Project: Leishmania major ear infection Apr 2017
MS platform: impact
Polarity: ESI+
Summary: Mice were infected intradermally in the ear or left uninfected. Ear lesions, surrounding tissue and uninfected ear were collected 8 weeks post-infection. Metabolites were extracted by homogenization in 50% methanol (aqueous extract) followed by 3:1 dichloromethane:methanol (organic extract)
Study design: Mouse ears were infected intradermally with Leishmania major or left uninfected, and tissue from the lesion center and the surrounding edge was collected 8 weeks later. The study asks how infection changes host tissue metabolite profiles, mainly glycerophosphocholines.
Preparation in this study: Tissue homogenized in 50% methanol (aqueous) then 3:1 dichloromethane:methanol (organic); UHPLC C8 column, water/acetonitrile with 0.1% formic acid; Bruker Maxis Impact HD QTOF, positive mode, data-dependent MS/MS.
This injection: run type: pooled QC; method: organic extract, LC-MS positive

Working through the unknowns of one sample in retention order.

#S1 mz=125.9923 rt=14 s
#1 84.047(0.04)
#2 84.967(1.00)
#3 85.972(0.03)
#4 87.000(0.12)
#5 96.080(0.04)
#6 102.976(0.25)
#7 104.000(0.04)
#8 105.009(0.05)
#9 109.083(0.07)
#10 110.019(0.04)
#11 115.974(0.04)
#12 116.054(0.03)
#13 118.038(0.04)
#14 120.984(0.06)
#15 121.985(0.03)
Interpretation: Likely inorganic or metal-containing ion.

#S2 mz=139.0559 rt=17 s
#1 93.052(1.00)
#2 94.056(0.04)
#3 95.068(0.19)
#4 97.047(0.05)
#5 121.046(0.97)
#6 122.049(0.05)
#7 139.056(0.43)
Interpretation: Losses from the precursor: H2O to 121.046, CO2 to 95.068, CH2O2 to 93.052.

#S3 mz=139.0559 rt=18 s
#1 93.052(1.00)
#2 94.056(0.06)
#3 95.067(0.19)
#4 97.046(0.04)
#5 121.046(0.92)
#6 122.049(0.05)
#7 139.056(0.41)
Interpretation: Losses from the precursor: H2O to 121.046, CO2 to 95.067, CH2O2 to 93.052.

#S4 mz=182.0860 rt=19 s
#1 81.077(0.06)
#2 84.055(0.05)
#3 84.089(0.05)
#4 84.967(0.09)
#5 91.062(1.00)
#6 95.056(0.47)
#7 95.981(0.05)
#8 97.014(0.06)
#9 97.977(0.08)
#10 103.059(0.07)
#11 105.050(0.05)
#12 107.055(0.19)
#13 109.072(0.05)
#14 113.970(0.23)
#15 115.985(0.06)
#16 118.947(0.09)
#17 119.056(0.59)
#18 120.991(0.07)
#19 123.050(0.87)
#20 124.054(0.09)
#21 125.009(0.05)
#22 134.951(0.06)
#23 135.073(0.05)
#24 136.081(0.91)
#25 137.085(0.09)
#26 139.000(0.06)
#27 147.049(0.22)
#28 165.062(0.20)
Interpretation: Losses from the precursor: H2O + NH3 to 147.049, CH2O2 to 136.081, C2H5NO2 to 107.055.

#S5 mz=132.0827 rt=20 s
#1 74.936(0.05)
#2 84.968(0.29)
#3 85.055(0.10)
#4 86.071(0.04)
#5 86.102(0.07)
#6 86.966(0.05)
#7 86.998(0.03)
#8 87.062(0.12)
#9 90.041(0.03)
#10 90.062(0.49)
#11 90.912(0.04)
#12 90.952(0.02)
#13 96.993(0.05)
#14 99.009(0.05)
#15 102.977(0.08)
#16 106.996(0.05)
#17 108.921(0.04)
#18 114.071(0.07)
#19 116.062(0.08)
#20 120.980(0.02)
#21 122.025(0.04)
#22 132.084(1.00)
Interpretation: Losses from the precursor: CH3NO to 87.062.

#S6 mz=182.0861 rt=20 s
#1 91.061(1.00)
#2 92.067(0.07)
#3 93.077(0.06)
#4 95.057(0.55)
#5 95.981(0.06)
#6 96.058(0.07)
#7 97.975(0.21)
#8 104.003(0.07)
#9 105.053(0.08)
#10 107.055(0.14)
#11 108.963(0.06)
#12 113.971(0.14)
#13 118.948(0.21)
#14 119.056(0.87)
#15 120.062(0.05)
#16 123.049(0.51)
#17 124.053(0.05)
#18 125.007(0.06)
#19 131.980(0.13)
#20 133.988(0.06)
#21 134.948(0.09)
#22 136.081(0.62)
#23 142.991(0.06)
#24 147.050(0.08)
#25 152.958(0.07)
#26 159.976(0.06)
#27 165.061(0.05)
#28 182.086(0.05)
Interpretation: Losses from the precursor: CH2O2 to 136.081, C2H5NO2 to 107.055.

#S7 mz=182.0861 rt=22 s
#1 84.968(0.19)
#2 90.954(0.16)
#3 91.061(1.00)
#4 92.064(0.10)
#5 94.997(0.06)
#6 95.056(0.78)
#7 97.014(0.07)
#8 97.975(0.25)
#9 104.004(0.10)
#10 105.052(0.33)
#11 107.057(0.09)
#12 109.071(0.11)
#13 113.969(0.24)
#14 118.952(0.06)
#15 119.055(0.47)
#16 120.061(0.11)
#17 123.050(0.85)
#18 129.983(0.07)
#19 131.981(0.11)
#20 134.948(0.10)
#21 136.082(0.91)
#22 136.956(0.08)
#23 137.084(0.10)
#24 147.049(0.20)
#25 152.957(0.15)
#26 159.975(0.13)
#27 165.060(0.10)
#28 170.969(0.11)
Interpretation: Losses from the precursor: H2O + NH3 to 147.049, CH2O2 to 136.082.

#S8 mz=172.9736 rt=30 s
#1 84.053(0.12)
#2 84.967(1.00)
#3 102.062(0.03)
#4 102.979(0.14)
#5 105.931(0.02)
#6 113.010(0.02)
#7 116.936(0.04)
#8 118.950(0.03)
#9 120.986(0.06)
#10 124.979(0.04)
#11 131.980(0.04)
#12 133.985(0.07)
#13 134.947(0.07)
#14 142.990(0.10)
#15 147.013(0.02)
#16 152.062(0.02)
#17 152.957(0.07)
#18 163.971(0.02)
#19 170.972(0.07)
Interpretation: Likely inorganic or metal-containing ion.

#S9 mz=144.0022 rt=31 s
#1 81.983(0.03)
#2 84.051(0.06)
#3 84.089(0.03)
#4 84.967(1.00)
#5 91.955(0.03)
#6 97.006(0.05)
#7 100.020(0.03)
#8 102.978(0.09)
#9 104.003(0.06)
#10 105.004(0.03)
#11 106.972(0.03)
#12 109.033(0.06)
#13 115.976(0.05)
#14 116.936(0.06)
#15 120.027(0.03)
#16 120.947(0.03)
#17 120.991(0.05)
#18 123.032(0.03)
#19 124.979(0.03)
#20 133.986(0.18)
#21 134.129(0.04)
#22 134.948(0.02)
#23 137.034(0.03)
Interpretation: Likely inorganic or metal-containing ion.

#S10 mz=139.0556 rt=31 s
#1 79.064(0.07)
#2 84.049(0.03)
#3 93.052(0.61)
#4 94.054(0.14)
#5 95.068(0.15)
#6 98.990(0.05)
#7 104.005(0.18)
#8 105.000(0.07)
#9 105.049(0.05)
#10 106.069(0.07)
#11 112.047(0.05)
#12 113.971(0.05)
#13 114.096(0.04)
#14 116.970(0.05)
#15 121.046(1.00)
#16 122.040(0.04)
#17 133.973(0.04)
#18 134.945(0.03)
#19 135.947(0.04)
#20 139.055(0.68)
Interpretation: Losses from the precursor: H2O to 121.046, CH2O2 to 93.052.

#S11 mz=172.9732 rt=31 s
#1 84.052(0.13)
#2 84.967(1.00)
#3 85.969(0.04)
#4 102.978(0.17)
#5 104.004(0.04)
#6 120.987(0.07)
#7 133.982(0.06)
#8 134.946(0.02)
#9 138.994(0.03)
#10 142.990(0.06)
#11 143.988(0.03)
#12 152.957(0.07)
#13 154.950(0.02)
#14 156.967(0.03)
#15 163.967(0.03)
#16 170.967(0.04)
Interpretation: Likely inorganic or metal-containing ion.

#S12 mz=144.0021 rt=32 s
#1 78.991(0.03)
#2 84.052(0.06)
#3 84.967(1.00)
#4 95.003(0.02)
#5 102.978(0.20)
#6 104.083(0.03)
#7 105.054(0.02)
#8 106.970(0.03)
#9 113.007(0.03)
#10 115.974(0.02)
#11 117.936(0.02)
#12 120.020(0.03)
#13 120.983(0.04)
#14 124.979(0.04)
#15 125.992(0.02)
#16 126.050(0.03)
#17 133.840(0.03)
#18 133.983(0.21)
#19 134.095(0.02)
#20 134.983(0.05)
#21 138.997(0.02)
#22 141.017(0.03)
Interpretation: Likely inorganic or metal-containing ion.

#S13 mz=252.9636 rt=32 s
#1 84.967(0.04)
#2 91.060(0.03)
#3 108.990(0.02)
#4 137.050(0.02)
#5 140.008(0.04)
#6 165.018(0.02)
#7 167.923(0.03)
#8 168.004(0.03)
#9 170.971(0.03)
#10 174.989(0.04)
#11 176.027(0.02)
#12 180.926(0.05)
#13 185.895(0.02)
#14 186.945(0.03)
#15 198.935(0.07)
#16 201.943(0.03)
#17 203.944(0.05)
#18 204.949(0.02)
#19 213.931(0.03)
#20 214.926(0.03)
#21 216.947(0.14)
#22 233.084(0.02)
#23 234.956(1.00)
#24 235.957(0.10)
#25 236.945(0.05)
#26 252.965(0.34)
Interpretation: Likely inorganic or metal-containing ion.

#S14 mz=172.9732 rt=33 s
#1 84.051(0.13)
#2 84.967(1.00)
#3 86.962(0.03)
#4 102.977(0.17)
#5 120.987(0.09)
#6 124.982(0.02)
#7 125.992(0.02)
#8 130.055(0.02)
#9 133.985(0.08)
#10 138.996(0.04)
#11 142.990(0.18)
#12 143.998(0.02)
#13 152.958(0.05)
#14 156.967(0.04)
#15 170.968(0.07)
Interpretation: Likely inorganic or metal-containing ion.

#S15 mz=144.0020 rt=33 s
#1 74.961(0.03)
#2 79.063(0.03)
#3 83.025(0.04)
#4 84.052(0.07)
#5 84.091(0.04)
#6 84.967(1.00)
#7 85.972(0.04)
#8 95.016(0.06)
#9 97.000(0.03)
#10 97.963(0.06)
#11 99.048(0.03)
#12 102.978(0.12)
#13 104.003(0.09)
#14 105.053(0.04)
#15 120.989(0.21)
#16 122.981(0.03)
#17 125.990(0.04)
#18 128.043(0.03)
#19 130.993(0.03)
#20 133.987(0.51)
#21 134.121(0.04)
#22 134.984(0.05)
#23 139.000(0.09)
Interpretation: Likely inorganic or metal-containing ion.

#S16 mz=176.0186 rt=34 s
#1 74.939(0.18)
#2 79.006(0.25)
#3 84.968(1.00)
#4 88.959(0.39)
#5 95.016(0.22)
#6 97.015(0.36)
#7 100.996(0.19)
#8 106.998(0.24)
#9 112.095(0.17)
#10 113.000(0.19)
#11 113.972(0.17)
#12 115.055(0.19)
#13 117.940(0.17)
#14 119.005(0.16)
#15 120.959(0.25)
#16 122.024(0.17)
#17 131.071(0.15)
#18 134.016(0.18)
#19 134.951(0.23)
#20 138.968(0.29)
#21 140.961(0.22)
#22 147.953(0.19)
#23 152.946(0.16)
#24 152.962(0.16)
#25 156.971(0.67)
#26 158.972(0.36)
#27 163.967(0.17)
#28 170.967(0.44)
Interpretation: Not annotated.

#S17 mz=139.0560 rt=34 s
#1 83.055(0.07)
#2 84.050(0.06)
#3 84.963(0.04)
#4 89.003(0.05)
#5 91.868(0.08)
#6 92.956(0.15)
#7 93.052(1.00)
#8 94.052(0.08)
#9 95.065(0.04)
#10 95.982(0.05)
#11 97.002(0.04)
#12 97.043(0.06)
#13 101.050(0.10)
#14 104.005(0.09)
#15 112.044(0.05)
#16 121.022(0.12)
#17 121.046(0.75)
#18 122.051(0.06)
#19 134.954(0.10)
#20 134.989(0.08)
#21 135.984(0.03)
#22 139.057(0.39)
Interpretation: Losses from the precursor: H2O to 121.046, CH2O2 to 93.052.

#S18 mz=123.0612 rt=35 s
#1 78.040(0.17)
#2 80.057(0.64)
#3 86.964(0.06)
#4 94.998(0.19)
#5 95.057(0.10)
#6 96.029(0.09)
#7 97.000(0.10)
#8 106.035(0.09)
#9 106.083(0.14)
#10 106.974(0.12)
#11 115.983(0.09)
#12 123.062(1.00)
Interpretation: Losses from the precursor: NH3 to 106.035, CH3NO to 78.040.

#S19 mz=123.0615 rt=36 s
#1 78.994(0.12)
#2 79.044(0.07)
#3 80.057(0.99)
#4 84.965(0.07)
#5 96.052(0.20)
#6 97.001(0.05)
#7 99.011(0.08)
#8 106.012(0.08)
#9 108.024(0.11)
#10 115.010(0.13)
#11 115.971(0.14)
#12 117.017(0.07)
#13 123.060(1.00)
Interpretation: Losses from the precursor: HCN to 96.052, HNCO to 80.057.
